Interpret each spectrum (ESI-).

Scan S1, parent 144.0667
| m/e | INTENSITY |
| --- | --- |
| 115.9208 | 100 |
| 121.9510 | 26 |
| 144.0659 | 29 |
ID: Ion formula C6H10NO3-; adduct and structure open. A better scan would help confirm this. RT 2.5 min. CE 57.

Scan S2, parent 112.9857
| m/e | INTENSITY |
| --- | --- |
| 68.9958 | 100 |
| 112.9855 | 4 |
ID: Tentatively Trifluoroacetic acid, O=C(O)C(F)(F)F or a related isomer (C2HF3O2, [M-H]-). RT 2.5 min. CE 57.
Ranked candidates for C2HF3O2 [M-H]-: Trifluoroacetic acid, O=C(O)C(F)(F)F (0.48); other (0.52)
Peak assignments: m/z 68.9958 CF3- (loss of CO2); m/z 112.9855 C2F3O2- (precursor)

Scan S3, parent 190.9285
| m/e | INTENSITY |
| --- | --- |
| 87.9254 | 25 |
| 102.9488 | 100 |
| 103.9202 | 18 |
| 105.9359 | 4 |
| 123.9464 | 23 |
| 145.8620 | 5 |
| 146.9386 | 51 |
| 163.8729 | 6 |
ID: Reads as inorganic or metal-containing ion. RT 2.5 min. CE 57.

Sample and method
Source given for the study: Eggerthella lenta
Mass spectrometer: Thermo Q Exactive HF hybrid Orbitrap
This injection: arg group: R; material: Bacterial culture supernatant; sample: R_2243_TP4i_1; strain: 2243; time: 56
Dataset: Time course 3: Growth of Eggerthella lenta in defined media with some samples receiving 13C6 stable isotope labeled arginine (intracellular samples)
